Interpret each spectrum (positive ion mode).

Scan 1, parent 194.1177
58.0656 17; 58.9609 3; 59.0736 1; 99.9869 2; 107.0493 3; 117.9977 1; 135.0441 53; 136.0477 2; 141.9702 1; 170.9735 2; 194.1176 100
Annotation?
[M]+ of C11H16NO2; best candidate, uncertain: (4-carboxyphenyl)methyl-trimethylazanium, C[N+](C)(C)Cc1ccc(C(=O)O)cc1. Elutes at 358 s.
Peak assignments: 58.0656 C3H8N+; 107.0493 C7H7O+ (C4H9NO lost); 135.0441 C8H7O2+ (C3H9N lost); 194.1176 precursor
Chance of each structure for C11H16NO2 [M]+: (4-carboxyphenyl)methyl-trimethylazanium, C[N+](C)(C)Cc1ccc(C(=O)O)cc1: 0.57; (3-carboxyphenyl)methyl-trimethylazanium, C[N+](C)(C)Cc1cccc(C(=O)O)c1: 0.06; other: 0.37

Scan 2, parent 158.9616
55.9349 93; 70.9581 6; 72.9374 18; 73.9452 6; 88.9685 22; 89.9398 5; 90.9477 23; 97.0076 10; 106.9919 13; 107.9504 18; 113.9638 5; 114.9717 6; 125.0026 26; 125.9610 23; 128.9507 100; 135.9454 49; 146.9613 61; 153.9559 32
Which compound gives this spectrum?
Likely inorganic or metal-containing ion. Elutes at 359 s.

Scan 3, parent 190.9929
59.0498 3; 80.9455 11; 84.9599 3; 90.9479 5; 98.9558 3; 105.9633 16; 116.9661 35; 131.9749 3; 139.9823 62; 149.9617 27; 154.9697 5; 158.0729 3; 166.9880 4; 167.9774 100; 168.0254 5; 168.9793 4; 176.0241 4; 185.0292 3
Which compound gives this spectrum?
Likely inorganic or metal-containing ion. Elutes at 360 s.

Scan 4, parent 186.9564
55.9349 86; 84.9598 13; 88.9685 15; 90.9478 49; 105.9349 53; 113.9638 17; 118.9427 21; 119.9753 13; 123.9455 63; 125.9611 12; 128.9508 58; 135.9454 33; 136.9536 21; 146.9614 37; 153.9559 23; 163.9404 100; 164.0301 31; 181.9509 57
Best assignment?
Likely inorganic or metal-containing ion. Elutes at 362 s.

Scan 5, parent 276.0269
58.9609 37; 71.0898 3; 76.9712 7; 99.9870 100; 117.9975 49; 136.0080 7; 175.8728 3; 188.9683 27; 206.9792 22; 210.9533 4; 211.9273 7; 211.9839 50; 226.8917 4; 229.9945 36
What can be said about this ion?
Likely inorganic or metal-containing ion. Elutes at 363 s.

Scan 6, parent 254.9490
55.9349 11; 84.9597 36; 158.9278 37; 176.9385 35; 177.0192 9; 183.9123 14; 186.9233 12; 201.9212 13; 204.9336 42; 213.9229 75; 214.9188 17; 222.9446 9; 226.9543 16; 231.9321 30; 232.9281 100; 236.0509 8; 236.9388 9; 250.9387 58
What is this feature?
Likely inorganic or metal-containing ion. Elutes at 364 s.

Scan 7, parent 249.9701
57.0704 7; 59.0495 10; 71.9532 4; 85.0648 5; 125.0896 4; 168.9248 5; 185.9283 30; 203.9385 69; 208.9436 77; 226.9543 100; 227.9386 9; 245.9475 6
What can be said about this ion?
Likely inorganic or metal-containing ion. Elutes at 365 s.

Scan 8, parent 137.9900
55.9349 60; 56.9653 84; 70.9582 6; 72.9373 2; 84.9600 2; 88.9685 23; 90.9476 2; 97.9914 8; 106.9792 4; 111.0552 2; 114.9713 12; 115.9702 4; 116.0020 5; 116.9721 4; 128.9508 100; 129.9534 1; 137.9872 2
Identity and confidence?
Likely inorganic or metal-containing ion. Elutes at 365 s.

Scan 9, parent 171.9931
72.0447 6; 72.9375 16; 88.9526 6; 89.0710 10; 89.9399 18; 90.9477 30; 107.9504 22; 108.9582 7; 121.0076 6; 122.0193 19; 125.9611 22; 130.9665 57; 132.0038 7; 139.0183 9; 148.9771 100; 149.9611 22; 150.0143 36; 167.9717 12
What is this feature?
Likely inorganic or metal-containing ion. Elutes at 366 s.

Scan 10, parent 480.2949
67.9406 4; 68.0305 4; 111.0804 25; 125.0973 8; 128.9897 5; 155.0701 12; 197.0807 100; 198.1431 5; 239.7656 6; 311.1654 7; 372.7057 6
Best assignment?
C26H42NO7+; most likely C26H38O7 as [M+NH4]+. No structure assigned. A better scan would help confirm this. Elutes at 367 s.
Peak assignments: 111.0804 C7H11O+; 155.0701 C8H11O3+; 197.0807 C10H13O4+

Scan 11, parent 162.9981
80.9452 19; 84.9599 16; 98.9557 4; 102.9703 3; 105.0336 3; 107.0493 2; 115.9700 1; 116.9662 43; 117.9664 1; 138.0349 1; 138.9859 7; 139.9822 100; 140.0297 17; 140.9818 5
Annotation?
Likely inorganic or metal-containing ion. Elutes at 368 s.

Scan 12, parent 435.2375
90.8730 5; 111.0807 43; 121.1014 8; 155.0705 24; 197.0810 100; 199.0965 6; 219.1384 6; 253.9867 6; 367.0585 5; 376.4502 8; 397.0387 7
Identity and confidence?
[M+H]+ of C24H34O7; a weak lead is Penicyrone B, COc1c(C)c(C(C)(O)C=C(C)C(O)C(C)=CC2(C)OC(C)C3(C)OC23)oc(=O)c1C or something close to it. Elutes at 368 s.
Peak assignments: 111.0807 C7H11O+; 121.1014 C9H13+; 155.0705 C8H11O3+; 197.0810 C10H13O4+; 199.0965 C10H15O4+; 219.1384 C14H19O2+
Chance of each structure for C24H34O7 [M+H]+: Penicyrone B, COc1c(C)c(C(C)(O)C=C(C)C(O)C(C)=CC2(C)OC(C)C3(C)OC23)oc(=O)c1C: 0.07; Verrucosidinol, COc1c(C)c(C(C)(O)C(O)C(C)=CC(C)=CC2(C)OC(C)C3(C)OC23)oc(=O)c1C: 0.06; other: 0.87

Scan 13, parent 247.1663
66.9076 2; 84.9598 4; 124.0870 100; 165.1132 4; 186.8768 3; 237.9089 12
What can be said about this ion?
Tentative composition C12H19N6+. Elutes at 369 s.
Peak assignments: 124.0870 C6H10N3+

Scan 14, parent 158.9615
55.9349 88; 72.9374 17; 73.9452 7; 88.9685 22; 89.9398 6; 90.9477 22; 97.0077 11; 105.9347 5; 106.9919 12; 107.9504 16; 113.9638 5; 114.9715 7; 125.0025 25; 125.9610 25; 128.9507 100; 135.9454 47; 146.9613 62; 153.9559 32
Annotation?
Likely inorganic or metal-containing ion. Elutes at 370 s.

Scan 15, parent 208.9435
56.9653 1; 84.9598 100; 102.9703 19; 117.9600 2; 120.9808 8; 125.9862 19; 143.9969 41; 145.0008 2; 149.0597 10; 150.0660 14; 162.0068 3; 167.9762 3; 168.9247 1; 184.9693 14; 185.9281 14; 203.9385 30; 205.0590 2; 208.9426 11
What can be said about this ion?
Likely inorganic or metal-containing ion. Elutes at 370 s.

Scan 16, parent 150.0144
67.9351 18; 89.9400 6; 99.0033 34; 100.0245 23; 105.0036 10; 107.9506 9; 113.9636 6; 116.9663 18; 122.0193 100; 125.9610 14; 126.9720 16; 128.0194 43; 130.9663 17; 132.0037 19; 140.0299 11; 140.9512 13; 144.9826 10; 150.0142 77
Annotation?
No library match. No formula scored well. Precursor loses H2O to 132.0037, CO to 122.0193. Elutes at 373 s.

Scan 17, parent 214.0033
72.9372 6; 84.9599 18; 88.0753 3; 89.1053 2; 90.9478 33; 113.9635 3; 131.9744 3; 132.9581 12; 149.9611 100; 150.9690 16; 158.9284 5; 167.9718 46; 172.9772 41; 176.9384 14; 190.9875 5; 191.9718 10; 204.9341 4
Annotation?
Likely inorganic or metal-containing ion. Elutes at 373 s.

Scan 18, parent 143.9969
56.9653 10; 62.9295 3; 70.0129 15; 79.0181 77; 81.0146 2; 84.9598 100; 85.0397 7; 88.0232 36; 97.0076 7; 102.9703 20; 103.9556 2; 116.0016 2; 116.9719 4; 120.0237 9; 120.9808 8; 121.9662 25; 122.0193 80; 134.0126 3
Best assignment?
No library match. No formula scored well. Elutes at 375 s.

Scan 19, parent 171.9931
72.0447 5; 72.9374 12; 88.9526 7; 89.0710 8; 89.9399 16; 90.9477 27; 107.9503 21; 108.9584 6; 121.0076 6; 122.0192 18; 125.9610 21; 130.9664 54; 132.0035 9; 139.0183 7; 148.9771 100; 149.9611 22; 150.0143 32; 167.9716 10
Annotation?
Likely inorganic or metal-containing ion. Elutes at 376 s.

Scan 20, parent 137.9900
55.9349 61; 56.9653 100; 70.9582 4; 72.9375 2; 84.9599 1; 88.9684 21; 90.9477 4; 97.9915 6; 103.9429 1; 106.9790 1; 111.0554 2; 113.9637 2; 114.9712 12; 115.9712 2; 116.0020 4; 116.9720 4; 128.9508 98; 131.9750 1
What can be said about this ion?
Likely inorganic or metal-containing ion. Elutes at 376 s.

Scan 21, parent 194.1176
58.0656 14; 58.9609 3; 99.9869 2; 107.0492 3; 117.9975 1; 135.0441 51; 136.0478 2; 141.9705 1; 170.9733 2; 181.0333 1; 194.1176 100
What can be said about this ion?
[M]+ of C11H16NO2; best candidate, uncertain: (4-carboxyphenyl)methyl-trimethylazanium, C[N+](C)(C)Cc1ccc(C(=O)O)cc1. Elutes at 379 s.
Peak assignments: 58.0656 C3H8N+; 107.0492 C7H7O+ (C4H9NO lost); 135.0441 C8H7O2+ (C3H9N lost); 194.1176 precursor
Chance of each structure for C11H16NO2 [M]+: (4-carboxyphenyl)methyl-trimethylazanium, C[N+](C)(C)Cc1ccc(C(=O)O)cc1: 0.57; (3-carboxyphenyl)methyl-trimethylazanium, C[N+](C)(C)Cc1cccc(C(=O)O)c1: 0.06; other: 0.37

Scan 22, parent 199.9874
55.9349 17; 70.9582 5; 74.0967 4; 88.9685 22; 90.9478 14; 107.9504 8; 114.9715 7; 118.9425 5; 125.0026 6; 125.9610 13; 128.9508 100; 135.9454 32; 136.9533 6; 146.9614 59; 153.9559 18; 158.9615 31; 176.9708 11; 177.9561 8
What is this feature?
Likely inorganic or metal-containing ion. Elutes at 381 s.

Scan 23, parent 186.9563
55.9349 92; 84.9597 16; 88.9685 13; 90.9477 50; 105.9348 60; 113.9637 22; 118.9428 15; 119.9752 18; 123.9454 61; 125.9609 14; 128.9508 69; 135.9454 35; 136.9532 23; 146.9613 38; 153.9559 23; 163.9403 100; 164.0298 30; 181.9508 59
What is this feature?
Likely inorganic or metal-containing ion. Elutes at 382 s.

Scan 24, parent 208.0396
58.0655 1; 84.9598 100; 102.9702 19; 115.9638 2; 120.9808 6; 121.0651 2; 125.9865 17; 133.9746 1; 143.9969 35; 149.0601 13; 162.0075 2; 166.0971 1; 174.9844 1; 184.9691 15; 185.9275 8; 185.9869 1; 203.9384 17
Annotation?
Likely inorganic or metal-containing ion. Elutes at 383 s.

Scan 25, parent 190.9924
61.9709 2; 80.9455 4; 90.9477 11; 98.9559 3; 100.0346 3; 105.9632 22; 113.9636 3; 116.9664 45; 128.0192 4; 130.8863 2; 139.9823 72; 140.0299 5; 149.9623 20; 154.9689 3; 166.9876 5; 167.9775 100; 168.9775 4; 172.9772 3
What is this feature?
Likely inorganic or metal-containing ion. Elutes at 383 s.

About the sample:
MS platform: Q-Exactive plus
Preparation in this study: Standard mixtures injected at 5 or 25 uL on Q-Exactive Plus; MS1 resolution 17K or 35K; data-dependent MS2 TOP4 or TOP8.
This injection: material: NIH standard mixture; method: MS1 resolution 17K, TOP8; dose: concentration level 3; run type: standard
Dataset: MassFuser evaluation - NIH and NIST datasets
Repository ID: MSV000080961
